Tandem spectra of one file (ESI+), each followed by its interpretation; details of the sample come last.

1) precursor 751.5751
568.506   16, 692.497   25 "C38H72NNaO6P+ (loss of C3H9N)", 751.572   100 "C41H81N2NaO6P+ (precursor)"
Annotation: [M+Na]+ of SM 36:2;O2, C41H81N2O6P. Retention time: 371 s.

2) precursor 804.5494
146.982   1 "C2H5NaO4P+", 184.074   1, 599.505   2, 621.484   12, 745.477   13 "C41H71NaO8P+ (loss of C3H9N)", 746.560   1, 783.571   1, 801.971   1, 804.552   100 "C44H80NNaO8P+ (precursor)"
Annotation: C44H80NNaO8P+; most likely C44H80NO8P as [M+Na]+. No structure assigned. Retention time: 372 s.

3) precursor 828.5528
184.072   4, 623.514   1, 645.482   13, 769.476   15 "C43H71NaO8P+ (loss of C3H9N)", 770.565   14, 783.565   1, 806.568   4, 807.561   1, 807.592   1, 825.883   1, 828.549   100 "C46H80NNaO8P+ (precursor)"
Annotation: C46H80NNaO8P+; most likely C46H80NO8P as [M+Na]+. No structure assigned. Likely class: Glycerophospholipids. Retention time: 379 s.

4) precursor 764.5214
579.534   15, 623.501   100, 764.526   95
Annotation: Composition C43H75NO8P+; not identified further. Retention time: 383 s.

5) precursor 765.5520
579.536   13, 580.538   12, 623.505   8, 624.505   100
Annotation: Tentative composition C40H79NO10P+. What was isolated is the M+1 isotope of that ion. Retention time: 383 s.

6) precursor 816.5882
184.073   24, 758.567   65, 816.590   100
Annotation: Composition C48H83NO7P+; not identified further. This scan alone may not settle the call. Retention time: 401 s.

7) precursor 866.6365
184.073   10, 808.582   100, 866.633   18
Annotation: Tentative composition C42H92NO16+. This ion alone may not settle the call. Retention time: 405 s.

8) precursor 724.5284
203.179   3 "C15H23+", 266.283   3 "C18H36N+", 279.267   4, 361.274   72 "C23H37O3+", 364.261   41 "C18H39NO4P+", 484.281   6 "C25H43NO6P+", 583.507   25 "C39H67O3+", 706.514   3 "C41H73NO6P+ (loss of H2O)", 724.526   100 "C41H75NO7P+ (precursor)"
Annotation: Tentatively the lipid PE O-36:5 (C41H74NO7P, [M+H]+). Retention time: 405 s.

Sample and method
Species: Homo sapiens
Treatment: before aromatase inhibitor therapy
Clinical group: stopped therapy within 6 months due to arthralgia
Material: serum
Method: positive mode
Time: baseline
Data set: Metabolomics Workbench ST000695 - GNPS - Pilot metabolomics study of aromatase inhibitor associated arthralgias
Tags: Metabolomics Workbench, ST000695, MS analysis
